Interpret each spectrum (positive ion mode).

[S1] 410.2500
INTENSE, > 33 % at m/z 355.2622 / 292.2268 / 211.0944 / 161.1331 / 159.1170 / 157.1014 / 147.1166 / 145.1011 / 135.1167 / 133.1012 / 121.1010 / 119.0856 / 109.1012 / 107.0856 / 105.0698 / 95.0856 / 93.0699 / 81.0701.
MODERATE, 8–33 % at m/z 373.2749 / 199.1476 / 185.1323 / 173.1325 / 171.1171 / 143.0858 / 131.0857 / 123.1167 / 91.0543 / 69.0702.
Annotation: Fragments with one fitting formula: 173.1325 C13H17+, 171.1171 C13H15+, 161.1331 C12H17+, 159.1170 C12H15+, 157.1014 C12H13+, 147.1166 C11H15+, 145.1011 C11H13+, 143.0858 C11H11+, 135.1167 C10H15+, 133.1012 C10H13+, 131.0857 C10H11+, 123.1167 C9H15+, 121.1010 C9H13+, 119.0856 C9H11+, 109.1012 C8H13+, 107.0856 C8H11+, 105.0698 C8H9+, 95.0856 C7H11+, 93.0699 C7H9+, 91.0543 C7H7+, 81.0701 C6H9+, 69.0702 C5H9+. Commonly read as 91.0543 (benzyl or tropylium), though other structures fit. It comes off at 4.0 min.

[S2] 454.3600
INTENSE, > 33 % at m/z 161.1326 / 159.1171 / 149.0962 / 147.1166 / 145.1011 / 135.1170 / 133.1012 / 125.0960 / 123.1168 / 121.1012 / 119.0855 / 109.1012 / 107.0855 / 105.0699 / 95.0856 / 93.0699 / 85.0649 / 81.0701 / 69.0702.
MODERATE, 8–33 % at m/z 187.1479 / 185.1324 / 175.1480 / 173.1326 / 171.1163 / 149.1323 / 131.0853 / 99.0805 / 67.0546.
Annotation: Fragments with one fitting formula: 173.1326 C13H17+, 171.1163 C13H15+, 161.1326 C12H17+, 159.1171 C12H15+, 149.1323 C11H17+, 147.1166 C11H15+, 145.1011 C11H13+, 135.1170 C10H15+, 133.1012 C10H13+, 131.0853 C10H11+, 123.1168 C9H15+, 121.1012 C9H13+, 119.0855 C9H11+, 109.1012 C8H13+, 107.0855 C8H11+, 105.0699 C8H9+, 95.0856 C7H11+, 93.0699 C7H9+, 81.0701 C6H9+, 69.0702 C5H9+, 67.0546 C5H7+. It comes off at 4.3 min.

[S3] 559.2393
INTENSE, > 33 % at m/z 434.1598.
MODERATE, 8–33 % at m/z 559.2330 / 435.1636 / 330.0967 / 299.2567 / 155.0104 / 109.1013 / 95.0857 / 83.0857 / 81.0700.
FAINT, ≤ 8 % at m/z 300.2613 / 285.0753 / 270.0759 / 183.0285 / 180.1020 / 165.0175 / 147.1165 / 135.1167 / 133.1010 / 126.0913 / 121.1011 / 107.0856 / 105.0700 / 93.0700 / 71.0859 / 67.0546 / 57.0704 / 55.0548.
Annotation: Fragments with one fitting formula: 135.1167 C10H15+, 133.1010 C10H13+, 121.1011 C9H13+, 109.1013 C8H13+, 107.0856 C8H11+, 105.0700 C8H9+, 95.0857 C7H11+, 93.0700 C7H9+, 83.0857 C6H11+, 81.0700 C6H9+, 71.0859 C5H11+, 67.0546 C5H7+, 55.0548 C4H7+. It comes off at 4.9 min.

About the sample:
Source: Rattus norvegicus
Acquired on: Q Exactive
Material: feces
Dataset: ONR RatStudy
